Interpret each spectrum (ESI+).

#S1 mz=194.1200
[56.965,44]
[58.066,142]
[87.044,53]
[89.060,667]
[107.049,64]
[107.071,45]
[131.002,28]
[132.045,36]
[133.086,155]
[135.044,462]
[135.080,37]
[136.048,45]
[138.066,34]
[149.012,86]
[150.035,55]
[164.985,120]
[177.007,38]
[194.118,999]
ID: Likely formula C11H15NO2 ([M+H]+, ion C11H16NO2+). Retention time: 1.3 min.
Annotated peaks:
- 58.066 = C3H8N+ (loss of C8H8O2)
- 87.044 = C4H7O2+ (loss of C7H9N)
- 107.049 = C7H7O+ (loss of C4H9NO)
- 132.045 = C8H6NO+ (loss of C3H10O)
- 135.044 = C8H7O2+ (loss of C3H9N)
- 135.080 = C9H11O+ (loss of C2H5NO)
- 194.118 = precursor

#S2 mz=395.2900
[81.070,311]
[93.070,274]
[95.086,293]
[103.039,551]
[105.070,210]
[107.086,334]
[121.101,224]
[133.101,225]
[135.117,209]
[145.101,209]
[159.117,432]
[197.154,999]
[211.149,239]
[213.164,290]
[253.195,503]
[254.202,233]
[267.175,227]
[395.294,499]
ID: Low-mass fragments fit 159.117 C12H15+, 145.101 C11H13+, 135.117 C10H15+, 133.101 C10H13+, 121.101 C9H13+, 107.086 C8H11+, 105.070 C8H9+, 103.039 C4H7O3+, 95.086 C7H11+, 93.070 C7H9+, 81.070 C6H9+. Formula: undetermined. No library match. Retention time: 3.2 min.

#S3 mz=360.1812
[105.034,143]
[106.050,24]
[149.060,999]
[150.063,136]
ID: Best ion formula, uncertain: C20H26NO5+. Retention time: 3.9 min.
Annotated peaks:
- 105.034 = C7H5O+
- 149.060 = C9H9O2+

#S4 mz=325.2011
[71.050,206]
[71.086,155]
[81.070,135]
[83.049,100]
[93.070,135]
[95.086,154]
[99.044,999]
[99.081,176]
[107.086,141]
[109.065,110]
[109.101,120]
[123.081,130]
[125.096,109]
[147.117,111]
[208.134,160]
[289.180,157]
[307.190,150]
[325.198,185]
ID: Ion formula C18H29O5+; adduct and structure open. This scan alone may not settle the call. Retention time: 3.3 min.
Annotated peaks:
- 71.050 = C4H7O+
- 71.086 = C5H11+
- 81.070 = C6H9+
- 83.049 = C5H7O+
- 93.070 = C7H9+
- 95.086 = C7H11+
- 99.044 = C5H7O2+
- 99.081 = C6H11O+
- 107.086 = C8H11+
- 109.065 = C7H9O+
- 109.101 = C8H13+
- 123.081 = C8H11O+
- 125.096 = C8H13O+
- 147.117 = C11H15+ (loss of C7H14O5)
- 289.180 = C18H25O3+ (loss of 2 H2O)
- 307.190 = C18H27O4+ (loss of H2O)
- 325.198 = precursor

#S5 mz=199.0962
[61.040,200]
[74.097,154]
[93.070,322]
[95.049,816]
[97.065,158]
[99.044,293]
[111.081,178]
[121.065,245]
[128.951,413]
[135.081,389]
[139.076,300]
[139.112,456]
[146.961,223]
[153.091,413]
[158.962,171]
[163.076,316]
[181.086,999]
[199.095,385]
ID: Ion formula C10H15O4+; adduct and structure open. This scan alone may not settle the call. Retention time: 1.4 min.
Annotated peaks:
- 93.070 = C7H9+ (loss of C3H6O4)
- 95.049 = C6H7O+ (loss of C4H8O3)
- 97.065 = C6H9O+ (loss of C4H6O3)
- 99.044 = C5H7O2+ (loss of C5H8O2)
- 111.081 = C7H11O+ (loss of C3H4O3)
- 121.065 = C8H9O+ (loss of C2H6O3)
- 135.081 = C9H11O+ (loss of CH2O2 + H2O)
- 139.076 = C8H11O2+ (loss of C2H4O2)
- 153.091 = C9H13O2+ (loss of CH2O2)
- 163.076 = C10H11O2+ (loss of 2 H2O)
- 181.086 = C10H13O3+ (loss of H2O)
- 199.095 = precursor

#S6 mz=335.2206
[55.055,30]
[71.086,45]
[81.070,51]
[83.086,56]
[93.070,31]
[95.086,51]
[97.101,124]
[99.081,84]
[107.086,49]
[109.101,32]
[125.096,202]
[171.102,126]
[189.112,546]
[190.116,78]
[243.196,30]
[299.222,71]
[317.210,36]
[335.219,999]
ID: Tentative formulas, best first: C20H31O4+, score 0.86. Assuming C20H31O4+: fragments: 317.210 C20H29O3+, 243.196 C14H27O3+, 189.112 C9H17O4+, 171.102 C9H15O3+, 125.096 C8H13O+, 109.101 C8H13+, 107.086 C8H11+, 99.081 C6H11O+, 97.101 C7H13+, 95.086 C7H11+, 93.070 C7H9+, 83.086 C6H11+, 81.070 C6H9+, 71.086 C5H11+, 55.055 C4H7+. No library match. Retention time: 3.5 min.

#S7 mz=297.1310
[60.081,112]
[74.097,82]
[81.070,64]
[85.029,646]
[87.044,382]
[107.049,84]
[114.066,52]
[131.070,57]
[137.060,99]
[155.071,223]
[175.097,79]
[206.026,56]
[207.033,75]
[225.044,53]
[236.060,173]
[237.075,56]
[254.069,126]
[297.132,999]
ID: Best ion formula, uncertain: C13H22NaO6+. This ion alone may not settle the call. Retention time: 1.4 min.
Annotated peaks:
- 81.070 = C6H9+
- 85.029 = C4H5O2+
- 87.044 = C4H7O2+
- 107.049 = C7H7O+ (loss of C6H15NaO5)
- 131.070 = C6H11O3+ (loss of C7H11NaO3)
- 137.060 = C8H9O2+ (loss of C5H13NaO4)
- 155.071 = C8H11O3+ (loss of C5H11NaO3)
- 175.097 = C8H15O4+ (loss of C5H7NaO2)
- 237.075 = C10H14NaO5+ (loss of C3H8O)
- 297.132 = precursor

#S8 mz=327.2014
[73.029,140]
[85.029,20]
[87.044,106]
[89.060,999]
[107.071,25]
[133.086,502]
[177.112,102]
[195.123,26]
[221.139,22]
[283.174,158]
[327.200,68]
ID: [M+H]+ of C14H30O8; best candidate, uncertain: heptaethylene glycol, OCCOCCOCCOCCOCCOCCOCCO. Likely class: Organooxygen compounds. Retention time: 1.2 min.
Candidates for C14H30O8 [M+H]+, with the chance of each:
- heptaethylene glycol, OCCOCCOCCOCCOCCOCCOCCO (0.59)
- none of these (0.41)
Annotated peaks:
- 73.029 = C3H5O2+
- 87.044 = C4H7O2+
- 89.060 = C4H9O2+
- 133.086 = C6H13O3+ (loss of C8H18O5)
- 177.112 = C8H17O4+ (loss of C6H14O4)
- 283.174 = C12H27O7+ (loss of C2H4O)
- 327.200 = precursor

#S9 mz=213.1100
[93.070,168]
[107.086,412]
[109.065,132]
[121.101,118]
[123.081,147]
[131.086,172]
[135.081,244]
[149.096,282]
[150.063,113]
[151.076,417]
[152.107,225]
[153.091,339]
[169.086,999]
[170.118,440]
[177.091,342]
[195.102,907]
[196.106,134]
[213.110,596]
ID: Formula: undetermined. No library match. Retention time: 1.4 min.

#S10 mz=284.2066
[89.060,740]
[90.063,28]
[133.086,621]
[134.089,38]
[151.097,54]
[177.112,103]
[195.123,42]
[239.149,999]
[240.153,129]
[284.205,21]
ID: [M+NH4]+ of C12H26O6; best candidate, uncertain: 3,6,9,12,15-Pentaoxaheptadecan-1-ol, CCOCCOCCOCCOCCOCCO. Retention time: 1.2 min.
Candidates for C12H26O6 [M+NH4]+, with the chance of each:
- 3,6,9,12,15-Pentaoxaheptadecan-1-ol, CCOCCOCCOCCOCCOCCO (0.55)
- none of these (0.45)
Annotated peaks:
- 89.060 = C4H9O2+ (loss of C8H21NO4)
- 133.086 = C6H13O3+ (loss of C6H17NO3)
- 151.097 = C6H15O4+ (loss of C6H15NO2)
- 195.123 = C8H19O5+ (loss of C4H11NO)
- 239.149 = C10H23O6+ (loss of C2H7N)
- 284.205 = precursor

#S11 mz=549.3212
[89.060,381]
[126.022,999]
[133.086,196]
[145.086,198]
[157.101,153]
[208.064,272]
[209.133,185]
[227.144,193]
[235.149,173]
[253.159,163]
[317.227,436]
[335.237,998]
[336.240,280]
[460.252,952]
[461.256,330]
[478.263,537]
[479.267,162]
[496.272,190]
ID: Best ion formula, uncertain: C26H49N2O8S+. This ion alone may not settle the call. Retention time: 2.3 min.
Annotated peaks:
- 89.060 = C4H9O2+
- 126.022 = C2H8NO3S+
- 133.086 = C6H13O3+
- 145.086 = C7H13O3+
- 157.101 = C12H13+
- 208.064 = C7H14NO4S+
- 227.144 = C16H19O+
- 317.227 = C16H33N2O2S+
- 460.252 = C26H38NO4S+ (loss of H11NO4)
- 478.263 = C26H40NO5S+ (loss of H9NO3)
- 496.272 = C26H42NO6S+ (loss of 2 H2O + NH3)

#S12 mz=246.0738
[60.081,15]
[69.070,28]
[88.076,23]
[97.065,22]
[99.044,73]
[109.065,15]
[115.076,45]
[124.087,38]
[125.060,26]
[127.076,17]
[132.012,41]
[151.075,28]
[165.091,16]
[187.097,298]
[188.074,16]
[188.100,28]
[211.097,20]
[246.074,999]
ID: Best ion formula, uncertain: C11H13NNaO4+. This scan alone may not settle the call. Retention time: 1.2 min.

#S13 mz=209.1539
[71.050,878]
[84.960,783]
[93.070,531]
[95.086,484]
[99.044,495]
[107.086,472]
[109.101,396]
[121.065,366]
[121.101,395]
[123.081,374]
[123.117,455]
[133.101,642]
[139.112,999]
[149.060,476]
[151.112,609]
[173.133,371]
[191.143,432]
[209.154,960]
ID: Likely formula C13H20O2 ([M+H]+, ion C13H21O2+). Retention time: 2.8 min.
Annotated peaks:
- 71.050 = C4H7O+ (loss of C9H14O)
- 93.070 = C7H9+ (loss of C6H12O2)
- 95.086 = C7H11+ (loss of C6H10O2)
- 99.044 = C5H7O2+ (loss of C8H14)
- 107.086 = C8H11+ (loss of C5H10O2)
- 109.101 = C8H13+ (loss of C5H8O2)
- 121.065 = C8H9O+ (loss of C5H12O)
- 121.101 = C9H13+ (loss of C4H8O2)
- 123.081 = C8H11O+ (loss of C5H10O)
- 123.117 = C9H15+ (loss of C4H6O2)
- 133.101 = C10H13+ (loss of C3H8O2)
- 139.112 = C9H15O+ (loss of C4H6O)
- 151.112 = C10H15O+ (loss of C3H6O)
- 173.133 = C13H17+ (loss of 2 H2O)
- 191.143 = C13H19O+ (loss of H2O)
- 209.154 = precursor

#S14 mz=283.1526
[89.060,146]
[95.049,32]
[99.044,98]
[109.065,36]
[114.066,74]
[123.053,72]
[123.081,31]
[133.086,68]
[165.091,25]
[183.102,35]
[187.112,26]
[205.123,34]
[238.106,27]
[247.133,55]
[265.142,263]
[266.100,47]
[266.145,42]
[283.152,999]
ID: Precursor loses H2O to 265.142, 2 H2O to 247.133. Low-mass fragments fit 89.060 C4H9O2+. Possible markers: 89.060 (polyethylene glycol unit). Formula: undetermined. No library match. Retention time: 1.9 min.

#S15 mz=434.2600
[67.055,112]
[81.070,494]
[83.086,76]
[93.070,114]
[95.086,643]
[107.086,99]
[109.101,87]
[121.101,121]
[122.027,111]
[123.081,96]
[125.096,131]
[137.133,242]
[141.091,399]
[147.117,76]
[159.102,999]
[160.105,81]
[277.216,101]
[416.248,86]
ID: Likely formula C21H39NO6S ([M+H]+, ion C21H40NO6S+). Retention time: 2.6 min.
Annotated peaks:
- 67.055 = C5H7+
- 81.070 = C6H9+
- 83.086 = C6H11+
- 93.070 = C7H9+
- 95.086 = C7H11+
- 107.086 = C8H11+
- 109.101 = C8H13+
- 121.101 = C9H13+
- 122.027 = C3H8NO2S+
- 123.081 = C8H11O+
- 125.096 = C8H13O+
- 137.133 = C10H17+
- 141.091 = C8H13O2+
- 147.117 = C11H15+
- 159.102 = C8H15O3+
- 277.216 = C18H29O2+ (loss of C3H11NO4S)
- 416.248 = C21H38NO5S+ (loss of H2O)

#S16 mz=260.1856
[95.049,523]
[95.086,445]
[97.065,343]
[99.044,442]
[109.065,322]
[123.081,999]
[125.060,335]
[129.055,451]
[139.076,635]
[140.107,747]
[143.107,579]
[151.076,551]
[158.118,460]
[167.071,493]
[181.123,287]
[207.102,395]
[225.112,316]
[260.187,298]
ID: Ion formula C13H26NO4+; adduct and structure open. This scan alone may not settle the call. Retention time: 1.6 min.
Annotated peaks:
- 95.049 = C6H7O+ (loss of C7H19NO3)
- 95.086 = C7H11+ (loss of C6H15NO4)
- 97.065 = C6H9O+ (loss of C7H17NO3)
- 99.044 = C5H7O2+ (loss of C8H19NO2)
- 109.065 = C7H9O+ (loss of C6H17NO3)
- 123.081 = C8H11O+ (loss of C5H15NO3)
- 125.060 = C7H9O2+ (loss of C6H17NO2)
- 129.055 = C6H9O3+ (loss of C7H17NO)
- 139.076 = C8H11O2+ (loss of C5H15NO2)
- 143.107 = C8H15O2+ (loss of C5H11NO2)
- 158.118 = C8H16NO2+ (loss of C5H10O2)
- 181.123 = C11H17O2+ (loss of C2H9NO2)
- 260.187 = precursor

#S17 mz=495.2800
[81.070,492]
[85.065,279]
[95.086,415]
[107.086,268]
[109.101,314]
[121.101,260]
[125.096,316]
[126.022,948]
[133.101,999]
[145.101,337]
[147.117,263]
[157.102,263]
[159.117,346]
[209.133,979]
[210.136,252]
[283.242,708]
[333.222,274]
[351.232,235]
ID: Best ion formula, uncertain: C27H43O6S+. Retention time: 2.8 min.
Annotated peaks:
- 81.070 = C6H9+
- 85.065 = C5H9O+
- 95.086 = C7H11+
- 107.086 = C8H11+
- 109.101 = C8H13+
- 121.101 = C9H13+
- 125.096 = C8H13O+
- 133.101 = C10H13+
- 145.101 = C11H13+
- 147.117 = C11H15+
- 157.102 = C12H13+
- 159.117 = C12H15+
- 209.133 = C16H17+
- 283.242 = C21H31+
- 333.222 = C24H29O+ (loss of C3H14O5S)
- 351.232 = C24H31O2+ (loss of C3H12O4S)

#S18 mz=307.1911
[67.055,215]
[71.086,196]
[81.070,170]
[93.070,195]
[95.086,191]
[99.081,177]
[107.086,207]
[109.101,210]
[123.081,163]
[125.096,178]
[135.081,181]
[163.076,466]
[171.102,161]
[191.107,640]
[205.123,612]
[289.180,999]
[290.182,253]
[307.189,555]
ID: Tentatively the lipid FA 18:5;O2 (C18H26O4, [M+H]+). Retention time: 3.4 min.
Annotated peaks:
- 67.055 = C5H7+
- 71.086 = C5H11+
- 81.070 = C6H9+
- 93.070 = C7H9+
- 95.086 = C7H11+
- 99.081 = C6H11O+
- 107.086 = C8H11+
- 109.101 = C8H13+ (loss of C10H14O4)
- 123.081 = C8H11O+ (loss of C10H16O3)
- 125.096 = C8H13O+ (loss of C10H14O3)
- 135.081 = C9H11O+ (loss of C9H16O3)
- 163.076 = C10H11O2+ (loss of C8H16O2)
- 171.102 = C9H15O3+ (loss of C9H12O)
- 191.107 = C12H15O2+ (loss of C6H12O2)
- 205.123 = C13H17O2+ (loss of C5H10O2)
- 289.180 = C18H25O3+ (loss of H2O)
- 307.189 = precursor

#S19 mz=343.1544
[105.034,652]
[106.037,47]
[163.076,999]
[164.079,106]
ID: [M+H]+ of C20H22O5; best candidate, uncertain: Di(propylene glycol) dibenzoate, CC(COCC(C)OC(=O)c1ccccc1)OC(=O)c1ccccc1. Retention time: 4.2 min.
Candidates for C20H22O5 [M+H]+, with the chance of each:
- Di(propylene glycol) dibenzoate, CC(COCC(C)OC(=O)c1ccccc1)OC(=O)c1ccccc1 (0.61)
- 2-(2-benzoyloxypropoxy)propyl benzoate, CC(COC(=O)c1ccccc1)OCC(C)OC(=O)c1ccccc1 (0.11)
- 3-(3-benzoyloxypropoxy)propyl benzoate, O=C(OCCCOCCCOC(=O)c1ccccc1)c1ccccc1 (0.10)
- 2-(1-benzoyloxypropan-2-yloxy)propyl benzoate, CC(COC(=O)c1ccccc1)OC(C)COC(=O)c1ccccc1 (0.09)
- none of these (0.09)
Annotated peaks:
- 105.034 = C7H5O+
- 163.076 = C10H11O2+ (loss of C10H12O3)

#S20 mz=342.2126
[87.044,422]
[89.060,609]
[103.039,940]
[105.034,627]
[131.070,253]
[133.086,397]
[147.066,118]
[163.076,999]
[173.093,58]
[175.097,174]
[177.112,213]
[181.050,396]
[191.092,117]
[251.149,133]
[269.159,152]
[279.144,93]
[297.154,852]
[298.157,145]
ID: Likely formula C14H28O8 ([M+NH4]+, ion C14H32NO8+). Retention time: 1.6 min.
Candidates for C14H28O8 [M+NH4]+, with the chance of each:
- CCOC(=O)COCCOCCOCCOCCOCCO (0.12)
- none of these (0.88)
Annotated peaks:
- 87.044 = C4H7O2+
- 89.060 = C4H9O2+
- 103.039 = C4H7O3+
- 105.034 = C7H5O+
- 131.070 = C6H11O3+
- 133.086 = C6H13O3+
- 147.066 = C6H11O4+ (loss of C8H21NO4)
- 163.076 = C10H11O2+ (loss of C4H21NO6)
- 175.097 = C8H15O4+ (loss of C6H17NO4)
- 177.112 = C8H17O4+ (loss of C6H15NO4)
- 181.050 = C9H9O4+ (loss of C5H23NO4)
- 251.149 = C11H23O6+ (loss of C3H9NO2)
- 269.159 = C11H25O7+ (loss of C3H7NO)
- 279.144 = C12H23O7+ (loss of C2H9NO)
- 297.154 = C12H25O8+ (loss of C2H7N)

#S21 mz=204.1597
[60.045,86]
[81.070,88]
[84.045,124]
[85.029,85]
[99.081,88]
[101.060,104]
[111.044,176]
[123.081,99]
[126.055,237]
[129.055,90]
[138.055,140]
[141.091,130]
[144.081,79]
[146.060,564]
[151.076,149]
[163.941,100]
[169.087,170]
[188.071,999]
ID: Best ion formula, uncertain: C10H22NO3+. This scan alone may not settle the call. Some main peaks are unassigned, so the spectrum may be mixed. Retention time: 1.2 min.

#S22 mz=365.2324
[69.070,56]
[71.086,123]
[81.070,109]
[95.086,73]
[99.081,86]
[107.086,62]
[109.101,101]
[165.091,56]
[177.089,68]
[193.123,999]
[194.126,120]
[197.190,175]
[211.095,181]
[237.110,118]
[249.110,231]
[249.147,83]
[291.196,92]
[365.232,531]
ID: Best ion formula, uncertain: C19H34NaO5+. This ion alone may not settle the call. Retention time: 3.8 min.
Annotated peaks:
- 69.070 = C5H9+
- 71.086 = C5H11+
- 81.070 = C6H9+
- 95.086 = C7H11+
- 99.081 = C6H11O+
- 107.086 = C8H11+
- 109.101 = C8H13+
- 165.091 = C10H13O2+
- 177.089 = C9H14NaO2+ (loss of C10H20O3)
- 193.123 = C12H17O2+ (loss of C7H17NaO3)
- 197.190 = C13H25O+ (loss of C6H9NaO4)
- 211.095 = C9H16NaO4+ (loss of C10H18O)
- 237.110 = C11H18NaO4+ (loss of C8H16O)
- 249.110 = C12H18NaO4+ (loss of C7H16O)
- 249.147 = C13H22NaO3+ (loss of C6H12O2)
- 291.196 = C18H27O3+ (loss of CH7NaO2)
- 365.232 = precursor

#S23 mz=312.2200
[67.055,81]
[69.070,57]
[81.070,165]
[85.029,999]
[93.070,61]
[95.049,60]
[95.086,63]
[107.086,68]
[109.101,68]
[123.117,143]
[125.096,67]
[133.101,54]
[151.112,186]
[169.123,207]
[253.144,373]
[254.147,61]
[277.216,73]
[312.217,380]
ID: Best ion formula, uncertain: C17H30NO4+. Retention time: 2.9 min.
Annotated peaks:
- 67.055 = C5H7+
- 69.070 = C5H9+
- 81.070 = C6H9+
- 85.029 = C4H5O2+
- 93.070 = C7H9+
- 95.049 = C6H7O+
- 95.086 = C7H11+
- 107.086 = C8H11+
- 109.101 = C8H13+
- 123.117 = C9H15+ (loss of C8H15NO4)
- 125.096 = C8H13O+ (loss of C9H17NO3)
- 133.101 = C10H13+ (loss of C7H17NO4)
- 151.112 = C10H15O+ (loss of C7H15NO3)
- 169.123 = C10H17O2+ (loss of C7H13NO2)
- 253.144 = C14H21O4+ (loss of C3H9N)
- 312.217 = precursor

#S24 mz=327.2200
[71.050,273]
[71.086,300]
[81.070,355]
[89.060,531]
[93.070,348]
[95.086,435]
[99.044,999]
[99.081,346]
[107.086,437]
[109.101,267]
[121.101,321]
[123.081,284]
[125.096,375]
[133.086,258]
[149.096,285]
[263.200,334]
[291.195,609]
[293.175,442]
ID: Low-mass fragments fit 121.101 C9H13+, 109.101 C8H13+, 107.086 C8H11+, 95.086 C7H11+, 93.070 C7H9+, 89.060 C4H9O2+, 81.070 C6H9+, 71.086 C5H11+, 71.050 C4H7O+. Possible markers: 89.060 (polyethylene glycol unit). Formula: undetermined. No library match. Retention time: 3.2 min.

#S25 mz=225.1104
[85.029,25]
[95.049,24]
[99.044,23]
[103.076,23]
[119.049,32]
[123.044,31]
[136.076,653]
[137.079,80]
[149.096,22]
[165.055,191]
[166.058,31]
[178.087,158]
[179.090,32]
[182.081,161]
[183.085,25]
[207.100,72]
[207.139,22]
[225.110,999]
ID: Ion formula C10H18NaO4+; adduct and structure open. This scan alone may not settle the call. Some main peaks are unassigned, so the spectrum may be mixed. Retention time: 1.4 min.

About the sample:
Species: Homo sapiens
Instrument: Q Exactive
Study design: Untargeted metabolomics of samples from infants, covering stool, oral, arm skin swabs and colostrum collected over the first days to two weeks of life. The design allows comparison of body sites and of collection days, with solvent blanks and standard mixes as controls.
Run details: time: day 9; method: C18 reverse phase, positive ESI, Q Exactive; material: feces; extract: ethanol-water (9:1)
Keywords: SEED, untargeted metabolomics, fecal
